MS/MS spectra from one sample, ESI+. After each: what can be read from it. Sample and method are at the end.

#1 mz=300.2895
57.070 349 C4H9+
59.060 699
67.054 112 C5H7+
69.070 293 C5H9+
71.086 112 C5H11+
76.039 84
81.070 116 C6H9+
83.085 138 C6H11+
85.101 123 C6H13+
86.096 114
89.059 393
93.070 98 C7H9+
95.085 209 C7H11+
97.101 94 C7H13+
107.085 88 C8H11+
109.101 90 C8H13+
121.101 124 C9H13+
125.096 91 C8H13O+
128.070 188
133.086 225
135.116 97 C10H15+
139.111 74 C9H15O+
149.132 201 C11H17+
167.142 78
247.241 111 C18H31+
265.252 106 C18H33O+
283.174 98
300.289 999 C18H38NO2+ precursor
Assignment: Ion formula C18H38NO2+; adduct and structure open. Elutes at 2.7 min. Energy setting: 35.

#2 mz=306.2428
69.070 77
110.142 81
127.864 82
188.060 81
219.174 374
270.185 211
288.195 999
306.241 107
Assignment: Ion formula C19H32NO2+; adduct and structure open. A better scan would help confirm this. Elutes at 2.7 min. Energy setting: 35.

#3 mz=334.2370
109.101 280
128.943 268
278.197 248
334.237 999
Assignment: Ion formula probably C20H32NO3+. Elutes at 2.7 min. Energy setting: 35.

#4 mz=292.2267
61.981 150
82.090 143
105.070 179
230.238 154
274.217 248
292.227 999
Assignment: Ion formula C18H30NO2+; adduct and structure open. Elutes at 2.7 min. Energy setting: 35.

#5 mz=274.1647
86.096 512 C5H12N+
106.912 258
125.009 274
126.055 327 C6H8NO2+
128.070 999 C6H10NO2+
138.055 613 C7H8NO2+
145.076 253
156.065 364 C7H10NO3+
165.066 251
167.813 251
190.887 305
213.111 485 C11H17O4+
238.143 421 C13H20NO3+
274.166 279 C13H24NO5+ precursor
Assignment: Ion formula probably C13H24NO5+. A better scan would help confirm this. Elutes at 2.7 min. Energy setting: 35.

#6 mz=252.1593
59.049 143 C3H7O+
149.083 302 C9H11NO+•
159.832 145
192.137 317 C12H18NO+
206.154 882 C13H20NO+
216.138 191 C14H18NO+
234.149 927 C14H20NO2+
239.874 136
252.159 999 C14H22NO3+ precursor
Assignment: C14H22NO3+; most likely C14H21NO3 as [M+H]+. No structure assigned. The spectrum may be mixed. Elutes at 2.7 min. Energy setting: 35.
Possible structures for C14H21NO3 [M+H]+ (probability): CC(C)CC(NCCc1ccc(O)cc1)C(=O)O (0.10); 8-(5-hydroxy-6-methyl-2-pyridinyl)octanoic acid, Cc1nc(CCCCCCCC(=O)O)ccc1O (0.06); 2-[(2-hydroxy-2-phenylethyl)amino]-4-methylpentanoic acid, CC(C)CC(NCC(O)c1ccccc1)C(=O)O (0.05); something else (0.79)

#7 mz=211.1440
70.065 999 C4H8N+
82.065 267 C5H8N+
91.054 250 C7H7+
112.075 367 C6H10NO+
126.055 338 C6H8NO2+
126.149 268
165.102 390 C9H13N2O+
170.823 272
204.056 249
Assignment: C11H19N2O2+; most likely C11H18N2O2 as [M+H]+. No structure assigned. The spectrum may be mixed. Elutes at 2.7 min. Energy setting: 35.

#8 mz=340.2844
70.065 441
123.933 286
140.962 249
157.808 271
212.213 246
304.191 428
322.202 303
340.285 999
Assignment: Ion formula probably C20H38NO3+. The spectrum may be mixed. Elutes at 2.8 min. Energy setting: 35.

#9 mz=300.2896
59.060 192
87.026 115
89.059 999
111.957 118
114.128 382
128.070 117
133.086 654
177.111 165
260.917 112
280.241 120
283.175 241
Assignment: Ion formula C18H38NO2+; adduct and structure open. Some main peaks are unassigned, so the spectrum may be mixed. The spectrum may be mixed. Elutes at 2.8 min. Energy setting: 35.

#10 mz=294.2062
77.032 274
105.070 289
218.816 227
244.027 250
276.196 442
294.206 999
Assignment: Ion formula C17H28NO3+; adduct and structure open. The spectrum may be mixed. Elutes at 2.8 min. Energy setting: 35.

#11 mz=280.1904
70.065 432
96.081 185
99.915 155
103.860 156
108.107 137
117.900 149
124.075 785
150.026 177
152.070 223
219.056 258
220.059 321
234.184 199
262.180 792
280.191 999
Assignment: Neutral losses: H2O to 262.180. The spectrum may be mixed. Elutes at 2.8 min. Energy setting: 35.

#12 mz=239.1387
70.065 143 C4H8N+
83.060 169 C4H7N2+
89.059 999
113.931 92
133.086 278
140.070 109 C7H10NO2+
221.136 450
Assignment: Ion formula probably C12H19N2O3+. Elutes at 2.8 min. Energy setting: 35.

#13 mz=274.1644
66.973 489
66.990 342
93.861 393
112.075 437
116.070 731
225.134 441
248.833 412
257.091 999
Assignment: Ion formula probably C13H24NO5+. A better scan would help confirm this. Elutes at 2.8 min. Energy setting: 35.

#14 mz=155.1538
52.005 190
55.054 231 C4H7+
73.076 371 C3H9N2+
87.991 191
102.116 190
155.154 999 C9H19N2+ precursor
Assignment: C9H19N2+; most likely C9H18N2 as [M+H]+. No structure assigned. Elutes at 2.8 min. Energy setting: 35.

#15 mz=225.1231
70.065 999 C4H8N+
86.096 259 C5H12N+
98.060 425 C5H8NO+
113.000 246
116.095 222
122.882 193
132.088 245
162.855 224
173.952 284
Assignment: Ion formula probably C11H17N2O3+. Elutes at 2.8 min. Energy setting: 35.

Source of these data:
Mass spectrometer: Obitrap ID-X Tribrid
Study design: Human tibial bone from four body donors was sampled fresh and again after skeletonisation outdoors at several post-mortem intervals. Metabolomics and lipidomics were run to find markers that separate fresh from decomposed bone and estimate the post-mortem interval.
Method: HILIC, positive ESI, metabolomics
Run type: pooled QC
Run details: material: Bone
Dataset: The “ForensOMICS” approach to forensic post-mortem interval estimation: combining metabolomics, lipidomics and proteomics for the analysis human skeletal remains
